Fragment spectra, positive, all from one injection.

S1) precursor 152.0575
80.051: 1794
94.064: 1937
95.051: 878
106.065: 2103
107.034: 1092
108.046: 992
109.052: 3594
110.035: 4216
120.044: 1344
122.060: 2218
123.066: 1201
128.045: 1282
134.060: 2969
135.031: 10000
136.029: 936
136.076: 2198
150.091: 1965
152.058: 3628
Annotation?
Ion formula probably C5H6N5O+. A better scan would help confirm this. RT 23 s.

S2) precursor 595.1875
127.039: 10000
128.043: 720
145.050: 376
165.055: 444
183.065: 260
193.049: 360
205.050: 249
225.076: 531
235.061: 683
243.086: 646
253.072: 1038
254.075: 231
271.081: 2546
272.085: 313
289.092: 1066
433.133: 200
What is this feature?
Losses from the precursor: C12H20O10 to 271.081. Fragments with one fitting formula: 127.039 C6H7O3+. RT 25 s.

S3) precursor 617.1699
127.039: 478 <C6H7O3+>
293.064: 2896 <C12H14NaO7+>
294.067: 444
311.074: 762 <C12H16NaO8+>
329.085: 244
455.116: 9375 <C18H24NaO12+ (loss of C6H10O5)>
456.120: 2124
457.121: 301
477.988: 199
540.003: 439
558.015: 241
617.169: 10000 <C24H34NaO17+ precursor>
Which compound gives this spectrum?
Ion formula probably C24H34NaO17+. Confidence 0.61. RT 26 s.

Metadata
Source given for the study: food metagenome
Instrument: maXis
Preparation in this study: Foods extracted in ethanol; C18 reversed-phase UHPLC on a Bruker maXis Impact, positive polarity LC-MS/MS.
Dose: 1x dilution
Extract: ethanol
Material: food
Method: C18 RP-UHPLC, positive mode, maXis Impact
Title: FOOD Project - Plate 1
Repository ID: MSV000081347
